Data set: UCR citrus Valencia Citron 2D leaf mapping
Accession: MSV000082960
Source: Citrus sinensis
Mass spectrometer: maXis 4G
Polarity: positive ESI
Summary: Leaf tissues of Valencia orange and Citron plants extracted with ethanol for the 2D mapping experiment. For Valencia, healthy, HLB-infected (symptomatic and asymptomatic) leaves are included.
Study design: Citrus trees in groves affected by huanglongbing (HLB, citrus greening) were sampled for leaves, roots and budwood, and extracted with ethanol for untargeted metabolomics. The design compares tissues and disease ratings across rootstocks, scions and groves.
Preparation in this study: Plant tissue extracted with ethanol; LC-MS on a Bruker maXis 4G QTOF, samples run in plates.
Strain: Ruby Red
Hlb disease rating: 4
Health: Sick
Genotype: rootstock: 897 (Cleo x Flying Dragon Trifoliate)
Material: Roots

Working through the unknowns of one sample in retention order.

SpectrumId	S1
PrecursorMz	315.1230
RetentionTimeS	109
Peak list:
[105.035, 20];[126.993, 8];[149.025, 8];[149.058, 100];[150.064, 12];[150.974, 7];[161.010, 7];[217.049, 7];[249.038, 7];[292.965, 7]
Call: Ion C18H19O5+, likely [M+H]+ of C18H18O5; structure open. A better scan would help confirm this. Confidence 0.76.
Peaks: m/z 105.035 C7H5O+; m/z 149.058 C9H9O2+ (C9H10O3 lost); m/z 217.049 C12H9O4+ (C6H10O lost)
Structure candidates for C18H18O5 [M+H]+, most likely first: 0.22 Diethylene glycol dibenzoate, O=C(OCCOCCOC(=O)c1ccccc1)c1ccccc1; 0.78 not listed

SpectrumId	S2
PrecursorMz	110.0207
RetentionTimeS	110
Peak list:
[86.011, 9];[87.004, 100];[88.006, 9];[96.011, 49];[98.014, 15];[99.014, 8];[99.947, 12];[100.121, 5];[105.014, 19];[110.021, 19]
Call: Likely magnesium adduct ion: MgC2H4N3O+. A better scan would help confirm this. Confidence 0.90.

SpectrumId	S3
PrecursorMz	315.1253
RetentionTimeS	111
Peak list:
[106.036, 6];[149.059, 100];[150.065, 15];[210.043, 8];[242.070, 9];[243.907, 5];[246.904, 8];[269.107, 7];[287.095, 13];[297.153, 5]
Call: Ion C18H19O5+, likely [M+H]+ of C18H18O5; structure open. A better scan would help confirm this. Confidence 0.75.
Peaks: m/z 149.059 C9H9O2+ (C9H10O3 lost)
Structure candidates for C18H18O5 [M+H]+, most likely first: 0.22 Diethylene glycol dibenzoate, O=C(OCCOCCOC(=O)c1ccccc1)c1ccccc1; 0.78 not listed
